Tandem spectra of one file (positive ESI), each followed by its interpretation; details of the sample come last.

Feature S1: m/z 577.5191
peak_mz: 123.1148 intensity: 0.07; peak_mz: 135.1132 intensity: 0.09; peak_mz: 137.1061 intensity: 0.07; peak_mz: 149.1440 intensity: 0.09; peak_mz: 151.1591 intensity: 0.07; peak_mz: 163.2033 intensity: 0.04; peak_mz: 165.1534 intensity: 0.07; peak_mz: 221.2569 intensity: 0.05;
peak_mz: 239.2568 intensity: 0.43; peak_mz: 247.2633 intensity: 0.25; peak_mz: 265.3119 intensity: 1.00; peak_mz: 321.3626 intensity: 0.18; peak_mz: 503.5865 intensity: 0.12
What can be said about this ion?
The ion is C37H69O4+. A better scan would help confirm this. Much of the strong signal is not assigned to this ion. Elutes at 21.0 min.

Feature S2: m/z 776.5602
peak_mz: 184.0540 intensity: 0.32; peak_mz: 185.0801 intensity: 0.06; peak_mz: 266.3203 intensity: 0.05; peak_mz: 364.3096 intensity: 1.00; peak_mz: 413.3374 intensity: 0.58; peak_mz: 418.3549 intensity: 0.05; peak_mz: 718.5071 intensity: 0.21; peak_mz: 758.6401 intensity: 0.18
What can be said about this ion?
Best ion formula, uncertain: C45H79NO7P+. A better scan would help confirm this. Elutes at 21.0 min.

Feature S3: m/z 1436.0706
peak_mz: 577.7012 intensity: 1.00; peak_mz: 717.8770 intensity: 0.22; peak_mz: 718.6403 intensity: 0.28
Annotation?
Best ion formula, uncertain: C78H153N2O16P2+. This ion alone may not settle the call. Much of the strong signal is not assigned to this ion. Elutes at 21.0 min.

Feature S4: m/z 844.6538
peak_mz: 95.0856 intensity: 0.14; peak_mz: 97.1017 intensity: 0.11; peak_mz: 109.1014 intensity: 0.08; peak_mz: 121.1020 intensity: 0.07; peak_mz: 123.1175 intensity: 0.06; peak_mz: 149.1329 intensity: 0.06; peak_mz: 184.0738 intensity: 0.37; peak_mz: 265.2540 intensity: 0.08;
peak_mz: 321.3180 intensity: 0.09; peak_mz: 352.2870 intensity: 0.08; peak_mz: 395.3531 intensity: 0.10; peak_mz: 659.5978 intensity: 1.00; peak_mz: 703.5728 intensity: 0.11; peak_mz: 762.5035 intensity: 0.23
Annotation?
By mass alone: 149.1329 C11H17+, 123.1175 C9H15+, 109.1014 C8H13+, 97.1017 C7H13+, 95.0856 C7H11+. No formula scored well. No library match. Elutes at 21.1 min.

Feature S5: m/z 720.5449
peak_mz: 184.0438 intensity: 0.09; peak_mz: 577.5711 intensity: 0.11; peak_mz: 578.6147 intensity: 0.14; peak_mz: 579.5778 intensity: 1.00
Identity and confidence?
Best ion formula, uncertain: C39H77NO8P+. The selected precursor is its M+2 isotope peak. Elutes at 21.1 min.

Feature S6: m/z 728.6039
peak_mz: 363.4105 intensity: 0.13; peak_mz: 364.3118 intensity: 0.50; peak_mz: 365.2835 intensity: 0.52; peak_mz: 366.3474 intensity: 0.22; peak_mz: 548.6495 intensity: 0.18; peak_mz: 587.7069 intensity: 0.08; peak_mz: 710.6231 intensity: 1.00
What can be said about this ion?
The ion is C42H82NO8+. A better scan would help confirm this. Much of the strong signal is not assigned to this ion. Elutes at 21.2 min.

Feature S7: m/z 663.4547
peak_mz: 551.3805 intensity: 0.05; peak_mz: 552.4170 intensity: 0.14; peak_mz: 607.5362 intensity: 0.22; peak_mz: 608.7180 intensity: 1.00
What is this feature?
The ion is C42H64O4P+. A better scan would help confirm this. Much of the strong signal is not assigned to this ion. Elutes at 21.3 min.

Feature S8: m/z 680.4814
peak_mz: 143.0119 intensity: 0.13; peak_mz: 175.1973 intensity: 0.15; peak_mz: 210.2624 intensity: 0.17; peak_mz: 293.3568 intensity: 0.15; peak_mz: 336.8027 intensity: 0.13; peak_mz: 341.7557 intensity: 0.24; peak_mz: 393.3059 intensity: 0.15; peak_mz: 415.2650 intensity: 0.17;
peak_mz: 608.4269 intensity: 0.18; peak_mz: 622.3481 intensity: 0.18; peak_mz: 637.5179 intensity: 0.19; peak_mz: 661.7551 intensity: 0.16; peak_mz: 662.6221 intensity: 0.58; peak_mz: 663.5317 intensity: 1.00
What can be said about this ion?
Best ion formula, uncertain: C42H67NO4P+. This ion alone may not settle the call. Much of the strong signal is not assigned to this ion. Elutes at 21.3 min.

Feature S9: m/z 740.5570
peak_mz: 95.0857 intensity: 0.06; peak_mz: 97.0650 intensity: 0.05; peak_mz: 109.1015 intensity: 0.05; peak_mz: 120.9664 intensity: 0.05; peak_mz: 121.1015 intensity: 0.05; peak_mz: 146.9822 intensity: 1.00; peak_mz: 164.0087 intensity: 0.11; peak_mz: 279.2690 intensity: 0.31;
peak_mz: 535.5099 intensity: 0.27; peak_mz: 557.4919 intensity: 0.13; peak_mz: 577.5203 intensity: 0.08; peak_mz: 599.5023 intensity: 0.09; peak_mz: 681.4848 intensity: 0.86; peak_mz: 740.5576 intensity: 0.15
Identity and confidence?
Ion C40H80NNaO7P+, likely [M+Na]+ of C40H80NO7P; structure open. Class: Glycerophospholipids. Elutes at 21.4 min.
Fragment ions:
95.0857 C7H11+
97.0650 C6H9O+
109.1015 C8H13+
121.1015 C9H13+
146.9822 C2H5NaO4P+
164.0087 C2H8NNaO4P+
279.2690 C19H35O+
535.5099 C35H67O3+
577.5203 C37H69O4+ (C3H11NNaO3P lost)
681.4848 C37H71NaO7P+ (C3H9N lost)
740.5576 C40H80NNaO7P+ (precursor)

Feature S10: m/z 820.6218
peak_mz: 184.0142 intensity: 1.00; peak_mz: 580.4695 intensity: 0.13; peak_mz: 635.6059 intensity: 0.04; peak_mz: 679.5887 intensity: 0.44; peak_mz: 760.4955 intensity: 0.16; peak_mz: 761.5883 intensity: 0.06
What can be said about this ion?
Best ion formula, uncertain: C48H87NO7P+. A better scan would help confirm this. Elutes at 21.4 min.
Fragment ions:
580.4695 C31H67NO6P+

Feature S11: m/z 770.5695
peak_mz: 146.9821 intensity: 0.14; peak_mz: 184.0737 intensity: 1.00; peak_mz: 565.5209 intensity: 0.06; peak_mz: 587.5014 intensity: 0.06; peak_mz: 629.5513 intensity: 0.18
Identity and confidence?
Best ion formula, uncertain: C43H81NO8P+. Class: Glycerophospholipids. A better scan would help confirm this. Elutes at 21.4 min.
Fragment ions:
184.0737 C5H15NO4P+
565.5209 C36H69O4+
629.5513 C41H73O4+ (C2H8NO4P lost)

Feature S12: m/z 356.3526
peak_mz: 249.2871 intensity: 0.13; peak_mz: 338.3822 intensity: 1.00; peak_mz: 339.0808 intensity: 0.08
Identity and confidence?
The ion is C22H46NO2+. Much of the strong signal is not assigned to this ion. Elutes at 21.4 min.

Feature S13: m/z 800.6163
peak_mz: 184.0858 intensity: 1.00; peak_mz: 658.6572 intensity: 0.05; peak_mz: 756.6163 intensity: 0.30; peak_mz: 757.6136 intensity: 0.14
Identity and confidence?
Best ion formula, uncertain: C45H87NO8P+. A better scan would help confirm this. Elutes at 21.6 min.
Fragment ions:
757.6136 C44H86O7P+ (HNCO lost)

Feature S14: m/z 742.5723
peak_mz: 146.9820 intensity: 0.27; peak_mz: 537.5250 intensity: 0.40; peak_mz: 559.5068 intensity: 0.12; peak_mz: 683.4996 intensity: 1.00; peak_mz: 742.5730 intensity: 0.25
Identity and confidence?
Ion C40H82NNaO7P+, likely [M+Na]+ of C40H82NO7P; structure open. Class: Glycerophospholipids. Elutes at 21.6 min.
Fragment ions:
146.9820 C2H5NaO4P+
537.5250 C35H69O3+
559.5068 C35H68NaO3+ (C5H14NO4P lost)
683.4996 C37H73NaO7P+ (C3H9N lost)
742.5730 C40H82NNaO7P+ (precursor)

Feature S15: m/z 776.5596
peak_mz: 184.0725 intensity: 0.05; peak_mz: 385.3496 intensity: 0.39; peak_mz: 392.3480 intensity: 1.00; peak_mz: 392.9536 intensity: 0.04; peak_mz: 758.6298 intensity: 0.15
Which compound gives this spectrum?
The ion is C45H79NO7P+. A better scan would help confirm this. Much of the strong signal is not assigned to this ion. Elutes at 21.7 min.

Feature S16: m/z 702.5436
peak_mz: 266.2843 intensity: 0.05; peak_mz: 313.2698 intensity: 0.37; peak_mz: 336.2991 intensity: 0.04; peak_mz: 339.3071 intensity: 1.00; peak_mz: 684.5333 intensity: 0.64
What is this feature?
Best ion formula, uncertain: C39H77NO7P+. Elutes at 21.8 min.

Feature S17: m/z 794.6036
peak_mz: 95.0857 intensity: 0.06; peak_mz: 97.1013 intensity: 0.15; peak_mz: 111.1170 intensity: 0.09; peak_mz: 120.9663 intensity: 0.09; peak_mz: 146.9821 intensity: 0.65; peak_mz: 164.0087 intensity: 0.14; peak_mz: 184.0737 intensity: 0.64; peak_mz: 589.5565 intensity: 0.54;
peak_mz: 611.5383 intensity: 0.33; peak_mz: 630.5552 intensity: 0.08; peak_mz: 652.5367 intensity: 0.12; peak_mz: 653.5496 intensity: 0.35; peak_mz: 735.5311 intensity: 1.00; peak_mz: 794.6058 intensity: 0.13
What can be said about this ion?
Tentatively the lipid PC O-36:2 (C44H86NO7P, [M+Na]+). Elutes at 21.8 min.
Fragment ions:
95.0857 C7H11+
97.1013 C7H13+
111.1170 C8H15+
146.9821 C2H5NaO4P+
164.0087 C2H8NNaO4P+
589.5565 C39H73O3+
611.5383 C39H72NaO3+ (C5H14NO4P lost)
735.5311 C41H77NaO7P+ (C3H9N lost)
794.6058 C44H86NNaO7P+ (precursor)

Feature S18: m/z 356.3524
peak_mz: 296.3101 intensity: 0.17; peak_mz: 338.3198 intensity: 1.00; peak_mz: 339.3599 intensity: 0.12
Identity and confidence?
The ion is C22H46NO2+. Elutes at 21.8 min.

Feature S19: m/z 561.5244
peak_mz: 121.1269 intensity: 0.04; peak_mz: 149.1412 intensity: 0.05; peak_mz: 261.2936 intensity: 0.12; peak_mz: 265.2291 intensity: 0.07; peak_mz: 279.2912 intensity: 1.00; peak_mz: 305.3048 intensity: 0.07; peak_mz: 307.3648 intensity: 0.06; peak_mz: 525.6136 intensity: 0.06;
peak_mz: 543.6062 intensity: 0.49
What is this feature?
Best ion formula, uncertain: C37H69O3+. A better scan would help confirm this. Much of the strong signal is not assigned to this ion. Elutes at 21.9 min.

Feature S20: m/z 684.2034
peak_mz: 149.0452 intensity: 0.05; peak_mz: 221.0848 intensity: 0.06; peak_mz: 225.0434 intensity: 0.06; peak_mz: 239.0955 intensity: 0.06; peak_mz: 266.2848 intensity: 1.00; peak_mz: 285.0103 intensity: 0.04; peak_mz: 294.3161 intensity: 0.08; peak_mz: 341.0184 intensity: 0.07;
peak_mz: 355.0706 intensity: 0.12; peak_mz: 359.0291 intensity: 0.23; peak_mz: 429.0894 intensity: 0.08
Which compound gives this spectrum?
Likely siloxane background ion. Elutes at 21.9 min.

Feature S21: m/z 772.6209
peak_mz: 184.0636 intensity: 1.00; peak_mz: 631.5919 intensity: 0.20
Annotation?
Best ion formula, uncertain: C44H87NO7P+. Elutes at 22.0 min.

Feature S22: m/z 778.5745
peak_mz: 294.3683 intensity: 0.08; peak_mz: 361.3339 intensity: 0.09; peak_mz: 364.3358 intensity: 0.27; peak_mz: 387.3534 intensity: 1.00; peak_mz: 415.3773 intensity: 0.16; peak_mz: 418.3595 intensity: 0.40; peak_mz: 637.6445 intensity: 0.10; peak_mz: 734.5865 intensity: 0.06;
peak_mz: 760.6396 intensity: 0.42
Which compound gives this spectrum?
The ion is C45H81NO7P+. A better scan would help confirm this. Elutes at 22.0 min.

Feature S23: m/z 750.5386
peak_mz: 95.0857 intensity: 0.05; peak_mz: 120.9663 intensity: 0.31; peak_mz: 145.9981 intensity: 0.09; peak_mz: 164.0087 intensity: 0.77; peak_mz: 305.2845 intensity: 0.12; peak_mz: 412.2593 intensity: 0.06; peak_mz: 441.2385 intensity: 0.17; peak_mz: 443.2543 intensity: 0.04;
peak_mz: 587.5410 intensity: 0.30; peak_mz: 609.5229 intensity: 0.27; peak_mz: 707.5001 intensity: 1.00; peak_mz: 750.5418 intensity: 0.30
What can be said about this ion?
Tentatively the lipid PE O-36:3 (C41H78NO7P, [M+Na]+). This ion alone may not settle the call. Elutes at 22.1 min.
Fragment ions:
95.0857 C7H11+
145.9981 C2H6NNaO3P+
164.0087 C2H8NNaO4P+
305.2845 C21H37O+
412.2593 C20H40NNaO4P+
441.2385 C21H39NaO6P+
443.2543 C21H41NaO6P+
587.5410 C39H71O3+ (C2H7NNaO4P lost)
707.5001 C39H73NaO7P+ (C2H5N lost)
750.5418 C41H78NNaO7P+ (precursor)

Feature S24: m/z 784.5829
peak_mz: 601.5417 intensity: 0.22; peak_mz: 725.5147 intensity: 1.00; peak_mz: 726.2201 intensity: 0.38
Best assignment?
Best ion formula, uncertain: C42H84NNaO8P+. A better scan would help confirm this. Elutes at 22.1 min.

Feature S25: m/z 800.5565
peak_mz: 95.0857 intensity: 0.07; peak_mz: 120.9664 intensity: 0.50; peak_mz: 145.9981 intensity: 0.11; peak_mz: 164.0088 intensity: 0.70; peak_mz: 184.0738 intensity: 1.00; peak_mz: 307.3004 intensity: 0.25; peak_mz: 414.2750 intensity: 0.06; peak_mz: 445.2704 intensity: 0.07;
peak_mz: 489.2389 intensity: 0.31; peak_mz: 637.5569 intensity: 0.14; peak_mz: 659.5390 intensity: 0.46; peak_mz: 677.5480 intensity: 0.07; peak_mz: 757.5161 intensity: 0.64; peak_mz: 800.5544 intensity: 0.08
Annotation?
Best ion formula, uncertain: C45H80NNaO7P+. Class: Glycerophospholipids. Elutes at 22.1 min.
Fragment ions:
95.0857 C7H11+
145.9981 C2H6NNaO3P+
164.0088 C2H8NNaO4P+
307.3004 C21H39O+
414.2750 C20H42NNaO4P+
445.2704 C21H43NaO6P+
489.2389 C25H39NaO6P+
637.5569 C43H73O3+ (C2H7NNaO4P lost)
757.5161 C43H75NaO7P+ (C2H5N lost)
800.5544 C45H80NNaO7P+ (precursor)

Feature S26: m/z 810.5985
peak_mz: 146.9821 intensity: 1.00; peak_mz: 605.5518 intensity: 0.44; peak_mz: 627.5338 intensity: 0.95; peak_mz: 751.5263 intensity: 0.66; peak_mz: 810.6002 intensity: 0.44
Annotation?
The ion is C44H86NNaO8P+. A better scan would help confirm this. Elutes at 22.1 min.
Fragment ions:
146.9821 C2H5NaO4P+
605.5518 C39H73O4+
751.5263 C41H77NaO8P+ (C3H9N lost)
810.6002 C44H86NNaO8P+ (precursor)

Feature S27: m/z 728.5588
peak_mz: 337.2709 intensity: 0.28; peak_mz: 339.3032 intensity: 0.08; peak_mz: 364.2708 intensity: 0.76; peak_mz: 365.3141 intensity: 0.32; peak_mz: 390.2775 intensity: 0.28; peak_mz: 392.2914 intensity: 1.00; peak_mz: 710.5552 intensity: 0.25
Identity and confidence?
The ion is C41H79NO7P+. Elutes at 22.3 min.

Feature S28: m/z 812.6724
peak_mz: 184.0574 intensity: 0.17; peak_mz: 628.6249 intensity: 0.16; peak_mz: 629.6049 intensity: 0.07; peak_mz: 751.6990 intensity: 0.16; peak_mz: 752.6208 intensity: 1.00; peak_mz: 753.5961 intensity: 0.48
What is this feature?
Probably SM 42:3;O2, C47H91N2O6P, as [M+H]+. The selected precursor is its M+1 isotope peak. Elutes at 22.4 min.

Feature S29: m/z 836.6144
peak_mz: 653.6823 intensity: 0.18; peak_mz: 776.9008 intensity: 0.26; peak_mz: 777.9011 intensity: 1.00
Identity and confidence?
Best ion formula, uncertain: C46H88NNaO8P+. A better scan would help confirm this. Much of the strong signal is not assigned to this ion. Elutes at 22.4 min.

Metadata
Source: Homo sapiens
Mass spectrometer: LTQ Orbitrap Velos
Time: 48 h
Treatment: viral protein NSP1 plasmid
Material: cells
Strain: HEK293T
Project: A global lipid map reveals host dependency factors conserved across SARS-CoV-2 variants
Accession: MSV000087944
